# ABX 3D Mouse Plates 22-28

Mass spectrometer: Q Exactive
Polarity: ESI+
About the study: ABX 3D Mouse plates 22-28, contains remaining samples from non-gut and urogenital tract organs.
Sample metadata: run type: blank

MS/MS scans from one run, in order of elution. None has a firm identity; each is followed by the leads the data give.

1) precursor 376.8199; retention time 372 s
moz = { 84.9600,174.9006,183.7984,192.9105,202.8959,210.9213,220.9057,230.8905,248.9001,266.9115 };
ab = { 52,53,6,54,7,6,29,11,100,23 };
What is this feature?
Reads as inorganic or metal-containing ion. Estimated probability 0.80.

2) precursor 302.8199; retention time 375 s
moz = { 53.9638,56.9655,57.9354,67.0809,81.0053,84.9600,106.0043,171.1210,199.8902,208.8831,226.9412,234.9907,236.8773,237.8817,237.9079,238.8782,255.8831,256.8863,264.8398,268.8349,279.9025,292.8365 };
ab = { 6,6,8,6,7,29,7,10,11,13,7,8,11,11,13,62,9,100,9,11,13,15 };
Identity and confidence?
Reads as inorganic or metal-containing ion. Estimated probability 0.80.

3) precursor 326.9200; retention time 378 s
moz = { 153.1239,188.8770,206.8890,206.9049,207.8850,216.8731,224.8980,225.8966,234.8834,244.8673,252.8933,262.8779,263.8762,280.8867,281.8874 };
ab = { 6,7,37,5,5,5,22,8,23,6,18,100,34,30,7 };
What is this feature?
Reads as inorganic or metal-containing ion. Estimated probability 0.80.

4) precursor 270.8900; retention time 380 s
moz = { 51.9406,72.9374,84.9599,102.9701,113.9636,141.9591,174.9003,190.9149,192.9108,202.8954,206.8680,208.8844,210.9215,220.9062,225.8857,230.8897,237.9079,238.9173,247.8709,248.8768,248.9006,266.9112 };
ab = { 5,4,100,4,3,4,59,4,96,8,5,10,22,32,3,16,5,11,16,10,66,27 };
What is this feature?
Reads as inorganic or metal-containing ion. Estimated probability 0.80.

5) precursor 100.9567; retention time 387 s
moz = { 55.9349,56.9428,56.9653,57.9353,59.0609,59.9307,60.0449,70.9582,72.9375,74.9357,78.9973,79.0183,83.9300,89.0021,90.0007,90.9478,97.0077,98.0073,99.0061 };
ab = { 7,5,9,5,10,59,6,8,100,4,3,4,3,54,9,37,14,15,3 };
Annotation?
Reads as inorganic or metal-containing ion. Estimated probability 0.80.

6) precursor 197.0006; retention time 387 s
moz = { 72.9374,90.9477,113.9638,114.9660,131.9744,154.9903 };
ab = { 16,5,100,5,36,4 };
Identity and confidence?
Reads as inorganic or metal-containing ion. Estimated probability 0.80.

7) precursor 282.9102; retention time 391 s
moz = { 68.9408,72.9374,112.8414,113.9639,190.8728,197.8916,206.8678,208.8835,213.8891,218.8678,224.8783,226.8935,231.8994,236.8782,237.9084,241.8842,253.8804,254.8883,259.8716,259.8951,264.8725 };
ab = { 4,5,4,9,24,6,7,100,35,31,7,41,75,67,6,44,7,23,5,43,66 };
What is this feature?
Reads as inorganic or metal-containing ion. Estimated probability 0.80.

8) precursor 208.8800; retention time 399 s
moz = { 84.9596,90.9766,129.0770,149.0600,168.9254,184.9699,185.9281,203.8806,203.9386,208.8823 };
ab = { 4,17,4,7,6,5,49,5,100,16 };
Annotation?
Reads as inorganic or metal-containing ion. Estimated probability 0.80.

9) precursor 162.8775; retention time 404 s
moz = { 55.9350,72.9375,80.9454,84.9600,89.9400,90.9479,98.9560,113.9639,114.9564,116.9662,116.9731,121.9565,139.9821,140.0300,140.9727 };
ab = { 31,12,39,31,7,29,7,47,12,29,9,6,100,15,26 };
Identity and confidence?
Reads as inorganic or metal-containing ion. Estimated probability 0.80.

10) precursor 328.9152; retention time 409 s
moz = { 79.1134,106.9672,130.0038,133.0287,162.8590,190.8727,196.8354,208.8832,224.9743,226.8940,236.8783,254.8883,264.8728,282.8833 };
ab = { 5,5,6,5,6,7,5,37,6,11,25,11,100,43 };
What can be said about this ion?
Reads as inorganic or metal-containing ion. Estimated probability 0.80.

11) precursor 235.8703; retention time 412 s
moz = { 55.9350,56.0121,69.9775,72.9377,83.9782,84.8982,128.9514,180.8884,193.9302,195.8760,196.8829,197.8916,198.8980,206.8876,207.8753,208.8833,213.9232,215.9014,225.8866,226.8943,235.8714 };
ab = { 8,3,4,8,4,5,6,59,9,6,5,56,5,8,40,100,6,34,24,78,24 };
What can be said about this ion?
Reads as inorganic or metal-containing ion. Estimated probability 0.80.

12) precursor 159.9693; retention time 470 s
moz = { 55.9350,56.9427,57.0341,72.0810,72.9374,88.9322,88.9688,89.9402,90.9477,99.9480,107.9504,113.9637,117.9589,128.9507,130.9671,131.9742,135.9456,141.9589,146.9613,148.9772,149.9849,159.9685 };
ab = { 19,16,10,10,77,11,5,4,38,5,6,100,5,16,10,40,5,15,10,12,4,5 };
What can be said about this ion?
Reads as inorganic or metal-containing ion. Estimated probability 0.80.

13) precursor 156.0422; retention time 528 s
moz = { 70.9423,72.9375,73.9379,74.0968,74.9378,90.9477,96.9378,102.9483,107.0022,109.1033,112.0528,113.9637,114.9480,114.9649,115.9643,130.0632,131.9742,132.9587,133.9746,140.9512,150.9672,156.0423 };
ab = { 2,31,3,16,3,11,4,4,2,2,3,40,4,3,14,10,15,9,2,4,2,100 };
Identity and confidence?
Reads as inorganic or metal-containing ion. A better scan would help confirm this. Estimated probability 0.78.

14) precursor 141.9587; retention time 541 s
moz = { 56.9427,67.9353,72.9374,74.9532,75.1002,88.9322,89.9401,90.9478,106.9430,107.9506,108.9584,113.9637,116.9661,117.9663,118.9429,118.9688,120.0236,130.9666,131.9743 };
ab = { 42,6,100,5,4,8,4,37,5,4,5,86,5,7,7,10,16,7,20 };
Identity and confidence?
Reads as inorganic or metal-containing ion. Estimated probability 0.80.

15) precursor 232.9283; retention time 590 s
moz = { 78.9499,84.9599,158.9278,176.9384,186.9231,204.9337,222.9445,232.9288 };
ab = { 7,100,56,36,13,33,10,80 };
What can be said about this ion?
Reads as inorganic or metal-containing ion. Estimated probability 0.80.
